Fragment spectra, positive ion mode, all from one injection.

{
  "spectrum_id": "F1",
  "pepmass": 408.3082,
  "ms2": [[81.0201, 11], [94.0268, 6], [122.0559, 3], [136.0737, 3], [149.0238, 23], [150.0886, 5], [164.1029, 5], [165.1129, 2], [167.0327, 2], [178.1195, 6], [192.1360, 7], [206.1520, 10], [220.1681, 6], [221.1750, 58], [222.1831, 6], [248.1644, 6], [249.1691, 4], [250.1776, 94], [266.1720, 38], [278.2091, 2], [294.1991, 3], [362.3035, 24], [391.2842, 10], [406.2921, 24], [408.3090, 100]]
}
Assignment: The ion is C24H42NO4+. This scan alone may not settle the call. It comes off at 176 s.

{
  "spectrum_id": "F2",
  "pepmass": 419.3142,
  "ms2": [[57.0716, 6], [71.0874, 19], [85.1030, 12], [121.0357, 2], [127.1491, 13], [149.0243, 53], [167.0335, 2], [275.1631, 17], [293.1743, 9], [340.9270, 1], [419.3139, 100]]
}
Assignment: Likely Diisononyl phthalate, CC(C)CCCCCCOC(=O)c1ccccc1C(=O)OCCCCCCC(C)C or a close isomer (C26H42O4, [M+H]+). Likely class: Benzene and substituted derivatives. (p = 0.76). It comes off at 281 s.
Assigned peaks: 419.3139 C26H43O4+ precursor; 293.1743 C17H25O4+; 275.1631 C17H23O3+; 167.0335 C8H7O4+; 149.0243 C8H5O3+; 127.1491 C9H19+
Ranked candidates for C26H42O4 [M+H]+: Diisononyl phthalate, CC(C)CCCCCCOC(=O)c1ccccc1C(=O)OCCCCCCC(C)C, p=76%; Bis(3,5,5-trimethylhexyl) phthalate, CC(CCOC(=O)c1ccccc1C(=O)OCCC(C)CC(C)(C)C)CC(C)(C)C, p=8%; none of these, p=16%

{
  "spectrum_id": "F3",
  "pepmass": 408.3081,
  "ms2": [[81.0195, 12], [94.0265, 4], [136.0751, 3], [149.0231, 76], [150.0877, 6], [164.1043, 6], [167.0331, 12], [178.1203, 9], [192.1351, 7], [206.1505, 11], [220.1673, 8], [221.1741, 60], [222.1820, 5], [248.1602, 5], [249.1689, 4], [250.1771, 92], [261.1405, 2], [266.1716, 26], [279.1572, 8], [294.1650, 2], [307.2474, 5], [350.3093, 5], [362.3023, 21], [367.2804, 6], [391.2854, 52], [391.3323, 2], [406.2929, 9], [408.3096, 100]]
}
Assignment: Likely formula C24H38O4 ([M+NH4]+, ion C24H42NO4+). Likely class: Benzene and substituted derivatives. This scan alone may not settle the call. (p = 0.80). It comes off at 187 s.
Assigned peaks: 408.3096 C24H42NO4+ precursor; 391.2854 C24H39O4+; 350.3093 C22H40NO2+; 279.1572 C16H23O4+; 221.1741 C11H25O4+; 167.0331 C8H7O4+; 149.0231 C8H5O3+; 81.0195 CH5O4+
Ranked candidates for C24H38O4 [M+NH4]+: Bis(2-ethylhexyl) terephthalate, CCCCC(CC)COC(=O)c1ccc(C(=O)OCC(CC)CCCC)cc1, p=30%; bis(2-ethylhexyl) benzene-1,3-dicarboxylate, CCCCC(CC)COC(=O)c1cccc(C(=O)OCC(CC)CCCC)c1, p=8%; dioctyl benzene-1,4-dicarboxylate, CCCCCCCCOC(=O)c1ccc(C(=O)OCCCCCCCC)cc1, p=5%; bis(6-methylheptyl) benzene-1,3-dicarboxylate, CC(C)CCCCCOC(=O)c1cccc(C(=O)OCCCCCC(C)C)c1, p=4%; dioctyl benzene-1,3-dicarboxylate, CCCCCCCCOC(=O)c1cccc(C(=O)OCCCCCCCC)c1, p=3%; none of these, p=50%

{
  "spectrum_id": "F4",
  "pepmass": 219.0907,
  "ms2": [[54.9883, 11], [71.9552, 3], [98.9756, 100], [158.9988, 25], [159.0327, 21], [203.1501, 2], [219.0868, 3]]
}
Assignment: Reads as metal adduct ion. (p = 0.71). It comes off at 160 s.

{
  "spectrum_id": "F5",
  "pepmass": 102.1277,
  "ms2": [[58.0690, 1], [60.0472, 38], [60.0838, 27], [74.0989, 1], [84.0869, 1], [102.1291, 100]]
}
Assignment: Best ion formula, uncertain: C6H16N+. It comes off at 68 s.

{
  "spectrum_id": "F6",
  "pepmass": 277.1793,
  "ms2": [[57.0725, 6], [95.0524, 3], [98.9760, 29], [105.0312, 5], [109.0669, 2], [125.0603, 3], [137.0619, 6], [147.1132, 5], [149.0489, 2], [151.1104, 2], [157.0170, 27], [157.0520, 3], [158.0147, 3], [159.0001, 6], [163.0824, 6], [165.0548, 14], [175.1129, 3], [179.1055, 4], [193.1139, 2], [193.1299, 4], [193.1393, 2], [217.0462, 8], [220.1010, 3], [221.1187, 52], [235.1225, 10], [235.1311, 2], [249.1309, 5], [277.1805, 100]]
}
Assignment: Best ion formula, uncertain: C17H25O3+. It comes off at 47 s.

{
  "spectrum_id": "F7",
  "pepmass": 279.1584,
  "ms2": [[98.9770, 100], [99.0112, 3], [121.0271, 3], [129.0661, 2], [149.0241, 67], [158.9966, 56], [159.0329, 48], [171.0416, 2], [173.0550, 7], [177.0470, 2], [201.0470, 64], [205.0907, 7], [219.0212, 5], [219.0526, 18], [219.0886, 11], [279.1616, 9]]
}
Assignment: Likely calcium adduct ion: CaC10H27N2O4+. (p = 0.73). It comes off at 188 s.

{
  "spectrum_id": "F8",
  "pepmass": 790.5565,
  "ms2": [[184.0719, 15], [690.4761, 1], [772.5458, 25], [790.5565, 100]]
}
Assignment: Best ion formula, uncertain: C42H81NO10P+. Likely class: Glycerophospholipids. (p = 0.90). It comes off at 206 s.
Assigned peaks: 790.5565 C42H81NO10P+ precursor; 772.5458 C42H79NO9P+

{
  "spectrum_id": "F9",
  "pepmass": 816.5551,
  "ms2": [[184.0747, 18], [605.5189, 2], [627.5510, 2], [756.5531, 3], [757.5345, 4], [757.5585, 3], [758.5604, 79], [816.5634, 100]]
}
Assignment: Best ion formula, uncertain: C47H79NO8P+. It comes off at 346 s.

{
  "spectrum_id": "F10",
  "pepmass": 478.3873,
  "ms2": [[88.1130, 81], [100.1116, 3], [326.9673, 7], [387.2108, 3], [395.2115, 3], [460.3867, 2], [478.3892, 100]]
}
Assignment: Best ion formula, uncertain: C29H52NO4+. Likely class: Steroids and steroid derivatives. (p = 0.66). It comes off at 174 s.
Assigned peaks: 478.3892 C29H52NO4+ precursor; 88.1130 C5H14N+

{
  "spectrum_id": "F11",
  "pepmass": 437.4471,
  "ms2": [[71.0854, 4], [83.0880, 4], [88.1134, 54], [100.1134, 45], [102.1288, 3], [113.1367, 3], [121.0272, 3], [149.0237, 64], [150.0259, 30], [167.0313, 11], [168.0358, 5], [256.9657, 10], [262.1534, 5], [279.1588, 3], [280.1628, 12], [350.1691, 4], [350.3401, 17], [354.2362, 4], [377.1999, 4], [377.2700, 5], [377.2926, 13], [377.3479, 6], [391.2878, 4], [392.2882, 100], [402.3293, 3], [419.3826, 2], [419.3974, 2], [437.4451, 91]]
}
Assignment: The ion is C28H57N2O+. This scan alone may not settle the call. It comes off at 262 s.

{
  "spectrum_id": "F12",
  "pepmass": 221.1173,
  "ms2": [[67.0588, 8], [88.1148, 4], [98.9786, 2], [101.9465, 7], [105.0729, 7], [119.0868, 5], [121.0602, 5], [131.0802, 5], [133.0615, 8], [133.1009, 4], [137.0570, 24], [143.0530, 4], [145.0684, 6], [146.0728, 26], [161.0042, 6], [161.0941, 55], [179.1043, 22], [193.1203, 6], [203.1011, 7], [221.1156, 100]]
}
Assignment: Best ion formula, uncertain: C13H17O3+. This scan alone may not settle the call. It comes off at 60 s.

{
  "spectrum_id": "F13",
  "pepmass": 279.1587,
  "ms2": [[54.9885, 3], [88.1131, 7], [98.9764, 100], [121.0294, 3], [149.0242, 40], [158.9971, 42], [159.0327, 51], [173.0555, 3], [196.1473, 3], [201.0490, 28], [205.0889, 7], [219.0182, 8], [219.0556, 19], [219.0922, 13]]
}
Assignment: Likely calcium adduct ion: CaC10H27N2O4+. (p = 0.73). It comes off at 204 s.

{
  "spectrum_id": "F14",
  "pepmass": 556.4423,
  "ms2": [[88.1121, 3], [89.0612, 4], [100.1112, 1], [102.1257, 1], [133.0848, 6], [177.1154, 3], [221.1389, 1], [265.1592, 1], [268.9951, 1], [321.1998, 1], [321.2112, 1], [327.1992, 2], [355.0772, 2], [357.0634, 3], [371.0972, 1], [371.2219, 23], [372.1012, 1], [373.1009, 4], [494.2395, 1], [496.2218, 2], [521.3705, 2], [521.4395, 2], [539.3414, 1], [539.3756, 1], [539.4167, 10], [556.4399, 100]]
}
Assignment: The ion is C28H62NO9+. This scan alone may not settle the call. It comes off at 167 s.

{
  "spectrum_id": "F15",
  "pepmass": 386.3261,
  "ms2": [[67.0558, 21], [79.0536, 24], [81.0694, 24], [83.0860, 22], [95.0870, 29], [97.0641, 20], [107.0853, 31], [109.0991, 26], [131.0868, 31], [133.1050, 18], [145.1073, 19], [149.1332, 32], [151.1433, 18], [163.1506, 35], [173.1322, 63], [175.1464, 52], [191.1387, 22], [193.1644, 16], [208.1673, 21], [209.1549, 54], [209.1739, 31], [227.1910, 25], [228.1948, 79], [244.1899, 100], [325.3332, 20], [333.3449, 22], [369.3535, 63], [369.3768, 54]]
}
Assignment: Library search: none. Formula candidates: C22H44NO4+ (57% of fragment height). The first would be C22H43NO4 as [M+H]+. Under C22H44NO4+: fragments: 244.1899 C13H26NO3+, 228.1948 C13H26NO2+, 209.1549 C13H21O2+, 173.1322 C13H17+, 149.1332 C11H17+, 131.0868 C10H11+, 107.0853 C8H11+, 97.0641 C6H9O+, 95.0870 C7H11+, 83.0860 C6H11+, 81.0694 C6H9+, 79.0536 C6H7+, 67.0558 C5H7+. It comes off at 185 s.

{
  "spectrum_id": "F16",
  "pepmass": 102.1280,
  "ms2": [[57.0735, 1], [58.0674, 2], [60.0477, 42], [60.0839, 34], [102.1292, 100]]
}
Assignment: Best ion formula, uncertain: C6H16N+. It comes off at 165 s.

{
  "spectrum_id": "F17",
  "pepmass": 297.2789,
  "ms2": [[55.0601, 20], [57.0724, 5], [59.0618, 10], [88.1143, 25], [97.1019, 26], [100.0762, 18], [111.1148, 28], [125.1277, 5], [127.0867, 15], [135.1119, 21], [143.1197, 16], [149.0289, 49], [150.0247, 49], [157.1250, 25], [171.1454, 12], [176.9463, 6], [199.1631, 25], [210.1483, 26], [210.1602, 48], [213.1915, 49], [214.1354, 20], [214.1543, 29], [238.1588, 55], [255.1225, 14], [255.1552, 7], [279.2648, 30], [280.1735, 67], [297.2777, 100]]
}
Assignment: Best ion formula, uncertain: C19H37O2+. It comes off at 163 s.

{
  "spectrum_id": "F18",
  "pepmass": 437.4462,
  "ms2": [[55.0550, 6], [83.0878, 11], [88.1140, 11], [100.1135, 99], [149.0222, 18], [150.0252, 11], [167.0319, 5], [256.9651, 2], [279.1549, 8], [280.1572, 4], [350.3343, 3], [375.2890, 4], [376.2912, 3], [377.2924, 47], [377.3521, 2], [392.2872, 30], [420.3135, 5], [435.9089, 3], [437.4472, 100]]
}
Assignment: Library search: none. No confident formula. Small ions: 100.1135 C6H14N+, 55.0550 C4H7+. It comes off at 271 s.

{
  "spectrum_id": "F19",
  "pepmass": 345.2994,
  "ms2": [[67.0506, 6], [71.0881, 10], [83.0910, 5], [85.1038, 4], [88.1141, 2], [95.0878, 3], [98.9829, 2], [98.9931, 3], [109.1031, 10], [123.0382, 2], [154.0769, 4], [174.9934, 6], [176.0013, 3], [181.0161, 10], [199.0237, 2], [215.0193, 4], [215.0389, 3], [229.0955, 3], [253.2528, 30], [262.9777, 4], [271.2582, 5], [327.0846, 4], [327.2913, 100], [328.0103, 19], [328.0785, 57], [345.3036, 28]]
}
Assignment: A weak lead: MG 17:0, C20H40O4, [M+H]+. This scan alone may not settle the call. (p = 0.50). It comes off at 182 s.
Assigned peaks: 345.3036 C20H41O4+ precursor; 327.2913 C20H39O3+; 253.2528 C17H33O+

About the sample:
Species: Mus musculus
Genotype: db/db
Material: plasma
Health: diabetic
Enos background: +/+
Dataset: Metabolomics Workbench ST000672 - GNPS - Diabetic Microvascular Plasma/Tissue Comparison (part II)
Keywords: Metabolomics Workbench, ST000672, MS analysis
Accession: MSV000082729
